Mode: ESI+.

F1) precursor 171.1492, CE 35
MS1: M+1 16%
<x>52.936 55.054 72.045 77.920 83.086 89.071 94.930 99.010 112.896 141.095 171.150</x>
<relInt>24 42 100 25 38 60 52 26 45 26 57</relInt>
[M+H]+ of C9H18N2O; best candidate, uncertain: 3-Cyclohexyl-1,1-dimethylurea, CN(C)C(=O)NC1CCCCC1. (p = 0.59). RT 1154 s.
Ranked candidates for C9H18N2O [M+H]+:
  3-Cyclohexyl-1,1-dimethylurea, CN(C)C(=O)NC1CCCCC1: 59%
  N,N,4,4,6-pentamethyl-5,6-dihydro-1,3-oxazin-2-amine, CC1CC(C)(C)N=C(N(C)C)O1: 5%
  other: 36%
Peaks:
  55.054 = C4H7+
  72.045 = C3H6NO+
  83.086 = C6H11+
  89.071 = C3H9N2O+
  171.150 = precursor

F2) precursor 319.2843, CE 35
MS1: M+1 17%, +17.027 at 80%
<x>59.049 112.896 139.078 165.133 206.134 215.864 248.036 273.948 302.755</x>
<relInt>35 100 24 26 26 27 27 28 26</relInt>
Tentative composition C18H39O4+. This ion alone may not settle the call. Much of the strong signal is not assigned to this ion. RT 1154 s.

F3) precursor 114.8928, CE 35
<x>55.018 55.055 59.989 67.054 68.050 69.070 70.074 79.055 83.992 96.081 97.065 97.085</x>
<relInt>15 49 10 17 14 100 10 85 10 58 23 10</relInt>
No confident match or formula. The spectrum may be mixed. RT 1154 s.

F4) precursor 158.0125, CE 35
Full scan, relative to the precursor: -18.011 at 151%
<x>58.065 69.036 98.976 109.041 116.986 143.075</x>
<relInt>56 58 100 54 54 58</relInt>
Reads as calcium adduct ion (CaC4H8NO3+). A better scan would help confirm this. (p = 0.85). RT 1154 s.

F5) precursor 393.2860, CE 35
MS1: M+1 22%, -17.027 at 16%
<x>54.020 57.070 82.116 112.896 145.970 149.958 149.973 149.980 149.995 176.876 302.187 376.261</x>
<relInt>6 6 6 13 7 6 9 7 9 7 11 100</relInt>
The ion is C21H37N4O3+. A better scan would help confirm this. (p = 0.93). RT 1154 s.
Peaks:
  57.070 = C4H9+
  376.261 = C21H34N3O3+

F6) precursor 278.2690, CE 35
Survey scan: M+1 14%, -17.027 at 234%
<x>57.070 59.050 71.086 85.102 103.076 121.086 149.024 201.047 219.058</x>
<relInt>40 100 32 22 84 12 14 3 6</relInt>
[M+NH4]+ of C15H32O3; a weak lead is 1-[2-(2-methoxyethoxy)ethoxy]decane, CCCCCCCCCCOCCOCCOC or something close to it. (p = 0.52). RT 1155 s.
Ranked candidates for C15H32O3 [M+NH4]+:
  1-[2-(2-methoxyethoxy)ethoxy]decane, CCCCCCCCCCOCCOCCOC: 52%
  2-(1-decoxypropan-2-yloxy)ethanol, CCCCCCCCCCOCC(C)OCCO: 4%
  other: 44%
Peaks:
  57.070 = C4H9+
  59.050 = C3H7O+
  71.086 = C5H11+
  85.102 = C6H13+
  103.076 = C5H11O2+
  121.086 = C5H13O3+

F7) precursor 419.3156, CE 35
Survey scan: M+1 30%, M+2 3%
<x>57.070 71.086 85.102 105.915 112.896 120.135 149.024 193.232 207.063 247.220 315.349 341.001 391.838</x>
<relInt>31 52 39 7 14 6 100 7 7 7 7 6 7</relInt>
Candidate ion formulas, none certain: C26H43O4+ (score 0.78, explains 54%). Assuming C26H43O4+: main product ions: 149.024 C8H5O3+, 85.102 C6H13+, 71.086 C5H11+, 57.070 C4H9+. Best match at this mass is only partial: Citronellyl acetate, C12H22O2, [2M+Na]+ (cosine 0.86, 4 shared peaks). RT 1155 s.

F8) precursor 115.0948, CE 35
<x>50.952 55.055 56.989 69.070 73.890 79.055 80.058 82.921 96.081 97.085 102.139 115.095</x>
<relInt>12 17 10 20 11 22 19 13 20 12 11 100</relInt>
The ion is C6H12NO+. What was isolated is the M+1 isotope of that ion. The spectrum may be mixed. RT 1155 s.

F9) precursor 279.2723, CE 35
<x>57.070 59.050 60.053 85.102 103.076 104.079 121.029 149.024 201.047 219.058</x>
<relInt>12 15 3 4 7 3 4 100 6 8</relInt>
The ion is C15H36NO3+. What was isolated is the M+1 isotope of that ion. The spectrum may be mixed. RT 1155 s.

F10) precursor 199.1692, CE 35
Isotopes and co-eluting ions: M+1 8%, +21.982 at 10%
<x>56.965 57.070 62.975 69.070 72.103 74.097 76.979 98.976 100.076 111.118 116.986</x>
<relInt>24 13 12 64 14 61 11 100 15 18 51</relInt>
Tentative composition C12H23O2+. Much of the strong signal is not assigned to this ion. RT 1156 s.

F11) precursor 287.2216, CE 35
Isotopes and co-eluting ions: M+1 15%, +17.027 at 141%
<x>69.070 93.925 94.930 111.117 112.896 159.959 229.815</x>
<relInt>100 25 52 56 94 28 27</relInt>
[M+H]+ of C16H30O4, probably 2,2,4-Trimethyl-1,3-pentadienol diisobutyrate, CC(C)C(=O)OCC(C)(C)C(OC(=O)C(C)C)C(C)C. Much of the strong signal is not assigned to this ion. RT 1156 s.

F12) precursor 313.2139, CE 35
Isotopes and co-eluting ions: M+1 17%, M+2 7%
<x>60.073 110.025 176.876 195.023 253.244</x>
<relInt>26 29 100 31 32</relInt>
The ion is C16H34KO3+. This ion alone may not settle the call. Much of the strong signal is not assigned to this ion. RT 1156 s.

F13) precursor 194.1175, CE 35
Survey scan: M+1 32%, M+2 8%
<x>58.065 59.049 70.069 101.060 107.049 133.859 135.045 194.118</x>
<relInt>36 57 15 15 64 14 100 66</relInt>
Losses from the precursor: C3H9N to 135.045. RT 1156 s.

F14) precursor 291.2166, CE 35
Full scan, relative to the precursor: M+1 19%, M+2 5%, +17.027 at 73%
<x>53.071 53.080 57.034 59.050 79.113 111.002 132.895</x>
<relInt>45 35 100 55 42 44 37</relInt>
Tentative composition C15H31O5+. Much of the strong signal is not assigned to this ion. RT 1156 s.

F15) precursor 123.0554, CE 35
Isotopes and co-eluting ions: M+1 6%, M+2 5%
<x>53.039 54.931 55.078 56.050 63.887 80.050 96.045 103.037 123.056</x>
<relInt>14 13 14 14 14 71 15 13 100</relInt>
[M+H]+ of C6H6N2O; best candidate, uncertain: Nicotinamide, NC(=O)c1cccnc1. Class: Pyridines and derivatives. (p = 0.61). RT 1156 s.
Ranked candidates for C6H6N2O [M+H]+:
  Nicotinamide, NC(=O)c1cccnc1: 61%
  Isonicotinamide, NC(=O)c1ccncc1: 17%
  other: 22%
Peaks:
  53.039 = C4H5+
  56.050 = C3H6N+
  80.050 = C5H6N+
  96.045 = C5H6NO+
  123.056 = precursor

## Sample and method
Sample origin: Vibrio cholerae
MS platform: Thermo Fusion Orbitrap
Method: hilic pos
Material: bacterial cells
Strain: N16961 background
Sample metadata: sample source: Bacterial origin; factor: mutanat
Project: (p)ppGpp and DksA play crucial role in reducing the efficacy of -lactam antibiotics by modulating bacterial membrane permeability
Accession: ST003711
